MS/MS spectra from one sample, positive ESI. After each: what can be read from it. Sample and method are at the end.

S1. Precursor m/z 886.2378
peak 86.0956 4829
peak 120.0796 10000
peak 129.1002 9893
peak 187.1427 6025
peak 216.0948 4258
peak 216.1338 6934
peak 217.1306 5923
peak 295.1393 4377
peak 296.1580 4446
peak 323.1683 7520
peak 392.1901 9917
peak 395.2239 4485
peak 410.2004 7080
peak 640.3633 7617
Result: By mass alone: 86.0956 C5H12N+. Formula: undetermined. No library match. RT = 5.3 min

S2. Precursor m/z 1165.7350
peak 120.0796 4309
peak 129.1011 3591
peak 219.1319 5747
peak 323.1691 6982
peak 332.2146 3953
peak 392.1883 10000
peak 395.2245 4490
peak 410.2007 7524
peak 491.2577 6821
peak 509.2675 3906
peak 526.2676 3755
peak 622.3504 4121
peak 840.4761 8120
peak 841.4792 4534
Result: Formula: undetermined. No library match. RT = 5.4 min

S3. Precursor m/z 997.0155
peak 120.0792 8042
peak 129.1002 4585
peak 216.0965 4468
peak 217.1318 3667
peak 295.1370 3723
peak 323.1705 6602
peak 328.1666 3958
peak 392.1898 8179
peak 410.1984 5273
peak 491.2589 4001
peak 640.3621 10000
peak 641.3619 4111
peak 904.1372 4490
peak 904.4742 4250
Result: Formula: undetermined. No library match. RT = 5.5 min

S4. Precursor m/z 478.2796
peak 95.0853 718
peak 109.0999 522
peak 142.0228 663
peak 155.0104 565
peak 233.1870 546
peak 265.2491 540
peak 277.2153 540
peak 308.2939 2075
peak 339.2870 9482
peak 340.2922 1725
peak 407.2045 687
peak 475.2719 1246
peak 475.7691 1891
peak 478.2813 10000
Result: Candidate ion formulas, none certain: C26H40NO7+, score 0.24. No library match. RT = 6.7 min

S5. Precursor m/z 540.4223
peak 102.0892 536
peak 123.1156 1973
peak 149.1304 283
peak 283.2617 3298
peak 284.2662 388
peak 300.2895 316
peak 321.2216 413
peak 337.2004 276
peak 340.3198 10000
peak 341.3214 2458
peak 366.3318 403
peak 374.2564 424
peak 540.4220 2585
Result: Ion C31H58NO6+, likely [M+H]+ of C31H57NO6; structure open. Likely class: Fatty Acyls. RT = 7.6 min.
Chance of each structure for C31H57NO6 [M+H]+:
CCCCCCCCCCCCCCCC(=O)OCCN1C(C)(C)CC(OC(=O)CCC(=O)O)CC1(C)C (in silico) (0.23)
not listed (0.77)
Fragment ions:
102.0892 C5H12NO+
123.1156 C9H15+
283.2617 C18H35O2+
321.2216 C16H33O6+
340.3198 C21H42NO2+
366.3318 C23H44NO2+
540.4220 precursor

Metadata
Sample origin: Mus musculus
Acquired on: impact
Study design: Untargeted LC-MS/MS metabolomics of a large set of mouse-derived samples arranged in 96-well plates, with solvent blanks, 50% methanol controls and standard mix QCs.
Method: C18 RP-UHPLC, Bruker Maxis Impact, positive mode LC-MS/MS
Tags: GNPS, Metabolomics, mus musculus
